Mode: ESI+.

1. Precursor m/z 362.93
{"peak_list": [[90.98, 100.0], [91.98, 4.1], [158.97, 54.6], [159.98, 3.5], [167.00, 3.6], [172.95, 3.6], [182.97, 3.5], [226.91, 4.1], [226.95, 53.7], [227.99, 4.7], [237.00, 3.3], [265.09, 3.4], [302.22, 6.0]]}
Reads as inorganic or metal-containing ion. (p = 0.80). It comes off at 7.7 min.

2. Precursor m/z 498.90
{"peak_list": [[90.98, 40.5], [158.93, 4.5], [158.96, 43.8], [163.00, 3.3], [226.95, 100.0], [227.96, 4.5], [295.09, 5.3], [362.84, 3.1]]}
Reads as inorganic or metal-containing ion. (p = 0.80). It comes off at 7.6 min.

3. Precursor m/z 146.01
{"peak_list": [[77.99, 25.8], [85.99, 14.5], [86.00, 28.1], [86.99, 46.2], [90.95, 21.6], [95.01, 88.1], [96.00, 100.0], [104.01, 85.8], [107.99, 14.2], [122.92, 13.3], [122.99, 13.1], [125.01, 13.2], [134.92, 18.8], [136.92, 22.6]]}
Reads as inorganic or metal-containing ion. This scan alone may not settle the call. (p = 0.78). It comes off at 3.0 min.

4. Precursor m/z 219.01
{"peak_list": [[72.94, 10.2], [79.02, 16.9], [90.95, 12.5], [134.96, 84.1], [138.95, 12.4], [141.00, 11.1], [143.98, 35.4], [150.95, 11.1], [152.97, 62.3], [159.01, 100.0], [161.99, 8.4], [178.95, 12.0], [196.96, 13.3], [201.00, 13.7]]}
Reads as inorganic or metal-containing ion. (p = 0.80). It comes off at 8.0 min.

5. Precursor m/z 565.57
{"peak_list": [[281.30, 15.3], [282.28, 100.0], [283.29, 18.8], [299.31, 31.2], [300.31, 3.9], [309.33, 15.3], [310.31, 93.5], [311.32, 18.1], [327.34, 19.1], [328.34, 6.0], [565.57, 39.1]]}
[M+H]+ of C36H72N2O2; probably N-[2-(hexadecanoylamino)ethyl]octadecanamide, CCCCCCCCCCCCCCCCCC(=O)NCCNC(=O)CCCCCCCCCCCCCCC or a near isomer. (p = 0.73). It comes off at 5.6 min.
Chance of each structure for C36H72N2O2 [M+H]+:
  N-[2-(hexadecanoylamino)ethyl]octadecanamide, CCCCCCCCCCCCCCCCCC(=O)NCCNC(=O)CCCCCCCCCCCCCCC, p=0.73
  not listed, p=0.27

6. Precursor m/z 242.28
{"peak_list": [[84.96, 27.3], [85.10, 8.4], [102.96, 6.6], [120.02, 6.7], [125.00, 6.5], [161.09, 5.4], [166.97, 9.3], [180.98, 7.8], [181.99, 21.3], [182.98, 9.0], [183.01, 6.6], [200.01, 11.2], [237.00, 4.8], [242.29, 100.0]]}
Best ion formula, uncertain: C16H36N+. This scan alone may not settle the call. It comes off at 3.8 min.

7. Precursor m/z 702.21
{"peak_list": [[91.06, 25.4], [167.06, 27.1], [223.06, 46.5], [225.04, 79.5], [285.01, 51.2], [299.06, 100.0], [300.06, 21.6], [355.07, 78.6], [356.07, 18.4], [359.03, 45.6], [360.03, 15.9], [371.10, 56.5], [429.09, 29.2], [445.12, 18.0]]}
Reads as siloxane background ion. (p = 0.95). It comes off at 5.4 min.

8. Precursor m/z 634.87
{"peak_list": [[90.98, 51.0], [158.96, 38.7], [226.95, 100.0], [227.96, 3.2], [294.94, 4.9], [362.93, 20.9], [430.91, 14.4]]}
Reads as inorganic or metal-containing ion. (p = 0.80). It comes off at 7.8 min.

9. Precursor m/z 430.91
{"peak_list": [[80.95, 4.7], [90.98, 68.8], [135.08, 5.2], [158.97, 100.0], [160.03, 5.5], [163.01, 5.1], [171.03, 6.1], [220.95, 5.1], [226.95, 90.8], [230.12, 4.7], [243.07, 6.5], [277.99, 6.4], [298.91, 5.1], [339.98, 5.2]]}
Reads as inorganic or metal-containing ion. (p = 0.80). It comes off at 7.1 min.

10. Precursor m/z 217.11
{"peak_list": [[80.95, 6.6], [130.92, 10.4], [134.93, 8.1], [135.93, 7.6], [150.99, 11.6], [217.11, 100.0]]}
Reads as inorganic or metal-containing ion. This scan alone may not settle the call. (p = 0.77). It comes off at 6.2 min.

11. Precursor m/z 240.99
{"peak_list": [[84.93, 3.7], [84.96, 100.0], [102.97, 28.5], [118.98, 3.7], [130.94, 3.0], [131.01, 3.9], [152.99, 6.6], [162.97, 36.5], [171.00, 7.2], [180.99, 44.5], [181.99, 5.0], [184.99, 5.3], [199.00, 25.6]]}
Reads as inorganic or metal-containing ion. (p = 0.80). It comes off at 3.2 min.

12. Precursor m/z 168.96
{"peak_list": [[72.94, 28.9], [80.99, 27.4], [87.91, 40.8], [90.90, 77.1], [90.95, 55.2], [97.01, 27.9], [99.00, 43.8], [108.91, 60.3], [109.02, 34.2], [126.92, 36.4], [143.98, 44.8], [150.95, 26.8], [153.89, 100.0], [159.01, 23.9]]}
Reads as inorganic or metal-containing ion. This scan alone may not settle the call. (p = 0.73). It comes off at 7.9 min.

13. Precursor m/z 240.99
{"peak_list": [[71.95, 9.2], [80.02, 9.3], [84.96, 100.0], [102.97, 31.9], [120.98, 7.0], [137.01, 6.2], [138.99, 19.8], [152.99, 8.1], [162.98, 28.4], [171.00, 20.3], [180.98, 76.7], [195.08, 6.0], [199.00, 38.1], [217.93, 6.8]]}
Reads as inorganic or metal-containing ion. (p = 0.80). It comes off at 3.7 min.

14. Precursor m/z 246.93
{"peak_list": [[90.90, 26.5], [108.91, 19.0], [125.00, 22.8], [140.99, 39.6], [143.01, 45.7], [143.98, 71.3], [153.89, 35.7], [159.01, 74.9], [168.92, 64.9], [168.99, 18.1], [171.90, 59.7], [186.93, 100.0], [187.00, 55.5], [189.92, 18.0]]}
Reads as inorganic or metal-containing ion. This scan alone may not settle the call. (p = 0.70). It comes off at 3.5 min.

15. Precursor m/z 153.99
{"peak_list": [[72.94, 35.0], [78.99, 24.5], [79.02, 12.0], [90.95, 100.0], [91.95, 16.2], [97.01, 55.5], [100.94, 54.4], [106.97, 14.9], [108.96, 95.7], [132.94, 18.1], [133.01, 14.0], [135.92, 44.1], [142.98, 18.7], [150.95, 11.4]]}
Reads as inorganic or metal-containing ion. This scan alone may not settle the call. (p = 0.78). It comes off at 8.0 min.

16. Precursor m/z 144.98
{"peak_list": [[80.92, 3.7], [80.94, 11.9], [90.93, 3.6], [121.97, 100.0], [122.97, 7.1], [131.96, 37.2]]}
Reads as inorganic or metal-containing ion. This scan alone may not settle the call. (p = 0.77). It comes off at 7.2 min.

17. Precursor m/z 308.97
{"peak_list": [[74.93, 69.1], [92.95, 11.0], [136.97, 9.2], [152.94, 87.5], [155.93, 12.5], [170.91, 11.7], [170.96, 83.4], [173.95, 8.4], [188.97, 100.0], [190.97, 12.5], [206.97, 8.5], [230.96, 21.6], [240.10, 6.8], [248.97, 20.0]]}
Reads as inorganic or metal-containing ion. (p = 0.80). It comes off at 3.2 min.

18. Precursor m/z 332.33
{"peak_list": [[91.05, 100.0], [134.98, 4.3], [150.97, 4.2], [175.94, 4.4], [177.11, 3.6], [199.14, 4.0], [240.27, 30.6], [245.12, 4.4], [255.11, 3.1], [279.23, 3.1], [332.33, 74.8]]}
[M]+ of C23H42N; a weak lead is Benzyl-dimethyl-tetradecylammonium, CCCCCCCCCCCCCC[N+](C)(C)Cc1ccccc1 or something close to it. This scan alone may not settle the call. (p = 0.51). It comes off at 4.0 min.
Chance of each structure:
  Benzyl-dimethyl-tetradecylammonium, CCCCCCCCCCCCCC[N+](C)(C)Cc1ccccc1 as [M]+, p=0.51
  Piptamine(antibiotic), CCCCCCCCCCCCCCCN(C)Cc1ccccc1 as [M+H]+, p=0.06
  N-benzylhexadecan-1-amine, CCCCCCCCCCCCCCCCNCc1ccccc1 as [M+H]+, p=0.05
  not listed, p=0.38

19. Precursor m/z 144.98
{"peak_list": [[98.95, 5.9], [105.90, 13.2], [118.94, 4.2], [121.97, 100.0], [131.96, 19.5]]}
Best ion formula, uncertain: C2H7ClO3P+. It comes off at 5.8 min.

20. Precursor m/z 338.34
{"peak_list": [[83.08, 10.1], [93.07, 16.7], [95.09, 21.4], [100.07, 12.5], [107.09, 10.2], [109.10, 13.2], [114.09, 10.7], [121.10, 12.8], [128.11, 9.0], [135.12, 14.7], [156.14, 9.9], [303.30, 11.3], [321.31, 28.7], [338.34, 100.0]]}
Tentatively the lipid FA 22:1 amide (C22H43NO, [M+H]+). (p = 0.58). It comes off at 5.3 min.

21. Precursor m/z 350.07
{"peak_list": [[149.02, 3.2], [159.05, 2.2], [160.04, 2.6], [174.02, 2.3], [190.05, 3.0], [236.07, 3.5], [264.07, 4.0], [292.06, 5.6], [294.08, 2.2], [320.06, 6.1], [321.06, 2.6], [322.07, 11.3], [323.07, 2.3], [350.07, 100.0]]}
Best ion formula, uncertain: C19H12NO6+. (p = 0.76). It comes off at 2.9 min.
Chance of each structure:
  Hypecoumine, O=C1OC(c2nccc3cc4c(cc23)OCO4)c2ccc3c(c21)OCO3 as [M+H]+, p=0.14
  O=C1C2=[N+](CCc3cc4c(cc32)OCO4)C(=O)c2c1ccc1c2OCO1 as [M]+, p=0.03
  O=C1OCc2c1nc1ccc3c(c1c2-c1ccc2c(c1)OCO2)OCO3 as [M+H]+, p=0.03
  not listed, p=0.80

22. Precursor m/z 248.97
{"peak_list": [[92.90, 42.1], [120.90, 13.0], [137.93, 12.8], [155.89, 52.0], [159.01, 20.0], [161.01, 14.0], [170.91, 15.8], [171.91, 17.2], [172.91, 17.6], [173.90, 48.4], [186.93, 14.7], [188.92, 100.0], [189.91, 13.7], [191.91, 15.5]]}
Reads as inorganic or metal-containing ion. This scan alone may not settle the call. (p = 0.73). It comes off at 3.0 min.

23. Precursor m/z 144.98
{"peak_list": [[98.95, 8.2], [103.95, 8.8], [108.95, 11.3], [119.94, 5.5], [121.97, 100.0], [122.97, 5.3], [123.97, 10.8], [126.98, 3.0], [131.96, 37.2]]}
Reads as inorganic or metal-containing ion. (p = 0.80). It comes off at 6.5 min.

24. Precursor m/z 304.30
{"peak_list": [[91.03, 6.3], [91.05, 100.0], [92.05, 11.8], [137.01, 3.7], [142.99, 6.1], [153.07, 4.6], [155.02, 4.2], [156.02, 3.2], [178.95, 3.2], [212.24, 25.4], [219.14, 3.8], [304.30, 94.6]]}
Composition C21H38N+; not identified further. This scan alone may not settle the call. (p = 0.91). It comes off at 3.7 min.

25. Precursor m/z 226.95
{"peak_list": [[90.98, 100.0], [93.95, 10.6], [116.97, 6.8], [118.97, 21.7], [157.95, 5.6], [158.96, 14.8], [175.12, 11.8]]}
Reads as salt cluster ion (C3H3O6Na4+). This scan alone may not settle the call. (p = 0.93). It comes off at 7.5 min.

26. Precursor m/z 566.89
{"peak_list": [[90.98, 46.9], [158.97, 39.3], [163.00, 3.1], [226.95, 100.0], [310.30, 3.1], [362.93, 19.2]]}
Reads as inorganic or metal-containing ion. (p = 0.80). It comes off at 7.7 min.

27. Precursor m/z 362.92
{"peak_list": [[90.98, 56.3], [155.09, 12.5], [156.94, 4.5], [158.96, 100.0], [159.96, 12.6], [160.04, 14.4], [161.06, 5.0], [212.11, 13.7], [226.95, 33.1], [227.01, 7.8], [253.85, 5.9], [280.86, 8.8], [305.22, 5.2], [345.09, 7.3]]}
Reads as salt cluster ion (C5H5O10Na6+). (p = 0.97). It comes off at 7.0 min.

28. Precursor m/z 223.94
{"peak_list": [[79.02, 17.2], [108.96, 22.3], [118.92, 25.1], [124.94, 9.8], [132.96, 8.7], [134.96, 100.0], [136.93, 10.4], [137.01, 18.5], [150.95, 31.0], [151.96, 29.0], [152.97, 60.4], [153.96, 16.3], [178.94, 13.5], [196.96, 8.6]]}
Reads as inorganic or metal-containing ion. This scan alone may not settle the call. (p = 0.67). It comes off at 8.1 min.

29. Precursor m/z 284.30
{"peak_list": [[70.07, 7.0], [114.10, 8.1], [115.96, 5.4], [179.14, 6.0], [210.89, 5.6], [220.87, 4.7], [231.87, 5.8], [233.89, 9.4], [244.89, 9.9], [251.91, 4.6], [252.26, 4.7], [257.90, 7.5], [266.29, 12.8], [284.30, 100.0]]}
Best ion formula, uncertain: C18H38NO+. This scan alone may not settle the call. It comes off at 5.3 min.

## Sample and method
Instrument: Maxis II HD Bruker q-TOF
Preparation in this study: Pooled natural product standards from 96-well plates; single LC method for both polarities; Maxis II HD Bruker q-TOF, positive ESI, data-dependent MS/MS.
Run type: standard
Title: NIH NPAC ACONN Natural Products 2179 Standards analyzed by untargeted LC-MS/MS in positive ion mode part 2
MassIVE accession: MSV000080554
